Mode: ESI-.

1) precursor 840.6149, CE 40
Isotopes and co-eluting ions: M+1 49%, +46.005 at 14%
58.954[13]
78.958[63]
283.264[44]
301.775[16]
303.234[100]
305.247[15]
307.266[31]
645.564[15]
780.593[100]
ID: Tentative composition C47H87NO9P-. RT = 6.3 min

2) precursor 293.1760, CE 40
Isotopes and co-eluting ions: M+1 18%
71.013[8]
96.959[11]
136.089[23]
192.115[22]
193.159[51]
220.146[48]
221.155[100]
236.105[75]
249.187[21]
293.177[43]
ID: Tentative formulas, best first: C17H25O4- 0.91. If C17H25O4-: assigned ions: 221.155 C14H21O2-, 193.159 C13H21O-. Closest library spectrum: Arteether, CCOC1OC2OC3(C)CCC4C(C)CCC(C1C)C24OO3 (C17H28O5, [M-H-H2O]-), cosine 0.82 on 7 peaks; too weak to name it. RT = 6.3 min

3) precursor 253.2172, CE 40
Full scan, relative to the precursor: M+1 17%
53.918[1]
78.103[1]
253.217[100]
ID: Tentative composition C16H29O2-. This scan alone may not settle the call. RT = 6.3 min

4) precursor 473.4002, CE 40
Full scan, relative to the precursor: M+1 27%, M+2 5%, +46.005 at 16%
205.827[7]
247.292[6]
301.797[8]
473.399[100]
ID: Tentative composition C31H53O3-. This scan alone may not settle the call. RT = 6.3 min

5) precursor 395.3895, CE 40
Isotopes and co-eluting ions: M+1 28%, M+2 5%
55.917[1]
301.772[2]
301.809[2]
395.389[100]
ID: Tentative composition C26H51O2-. Possibly formed in the source. RT = 6.4 min

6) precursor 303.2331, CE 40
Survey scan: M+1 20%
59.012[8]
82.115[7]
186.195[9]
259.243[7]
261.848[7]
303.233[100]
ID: Composition C20H31O2-; not identified further. This scan alone may not settle the call. RT = 6.4 min

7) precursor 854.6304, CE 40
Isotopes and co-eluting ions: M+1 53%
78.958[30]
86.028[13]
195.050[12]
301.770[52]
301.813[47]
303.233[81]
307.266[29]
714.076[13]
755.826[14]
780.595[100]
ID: Tentative composition C48H89NO9P-. RT = 6.4 min

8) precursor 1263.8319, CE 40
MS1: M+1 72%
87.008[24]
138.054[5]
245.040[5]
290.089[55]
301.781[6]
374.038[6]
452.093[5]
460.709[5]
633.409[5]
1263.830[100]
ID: Composition C65H119N2O21-; not identified further. RT = 6.4 min

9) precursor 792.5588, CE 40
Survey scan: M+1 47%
59.013[20]
78.958[28] O3P-
255.233[26] C16H31O2-
269.248[51] C17H33O2-
283.264[63] C18H35O2-
285.260[15]
329.248[100] C22H33O2-
718.576[26]
732.586[18]
792.553[17] C45H79NO8P- (precursor)
ID: Likely formula C45H80NO8P ([M-H]-, ion C45H79NO8P-). Class: Glycerophospholipids. Estimated probability 0.89. RT = 6.4 min

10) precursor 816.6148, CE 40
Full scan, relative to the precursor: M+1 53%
59.013[10]
78.958[39]
152.996[11] C3H6O5P-
253.216[13]
279.234[20]
281.249[92] C18H33O2-
301.774[12]
307.264[100] C20H35O2-
742.574[11] C42H81NO7P-
756.590[83] C43H83NO7P-
ID: Tentative composition C45H87NO9P-. Estimated probability 0.65. RT = 6.4 min

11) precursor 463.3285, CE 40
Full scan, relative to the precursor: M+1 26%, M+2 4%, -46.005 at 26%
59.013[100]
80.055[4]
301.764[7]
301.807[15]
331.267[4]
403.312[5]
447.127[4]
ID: Tentative composition C24H47O8-. This scan alone may not settle the call. RT = 6.4 min

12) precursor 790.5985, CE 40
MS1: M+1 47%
59.013[7]
65.891[6]
78.958[35]
253.217[100] C16H29O2-
255.233[46] C16H31O2-
281.248[38] C18H33O2-
301.798[27]
419.089[6]
730.442[6]
730.578[89]
ID: Probably PC O-34:1, C42H84NO7P, as [M+HCOO]-. Estimated probability 0.76. RT = 6.4 min

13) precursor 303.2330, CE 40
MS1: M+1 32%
50.055[6]
57.989[5]
59.013[14] C2H3O2-
259.242[9] C19H31-
303.233[100] C20H31O2- (precursor)
ID: Likely formula C20H32O2 ([M-H]-, ion C20H31O2-). This scan alone may not settle the call. Estimated probability 0.82. RT = 6.4 min

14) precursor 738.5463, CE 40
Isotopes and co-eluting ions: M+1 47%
66.956[5]
78.958[20] O3P-
235.049[6]
301.800[13]
305.249[100] C20H33O2-
308.042[5]
319.265[16]
336.413[5]
450.300[11]
738.541[31] C42H77NO7P- (precursor)
ID: Tentatively the lipid PC O-34:4 (C42H78NO7P, [M-H]-). This scan alone may not settle the call. Estimated probability 0.69. RT = 6.5 min

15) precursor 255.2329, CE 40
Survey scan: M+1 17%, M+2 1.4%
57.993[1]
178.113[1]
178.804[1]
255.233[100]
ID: Tentative composition C16H31O2-. This scan alone may not settle the call. RT = 6.5 min

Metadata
Species: Homo sapiens
Instrument: Thermo Q Exactive HF hybrid Orbitrap
This injection: material: A549 cells; strain: A549; time: 4 days; treatment: mock infection (DMEM only)
Study: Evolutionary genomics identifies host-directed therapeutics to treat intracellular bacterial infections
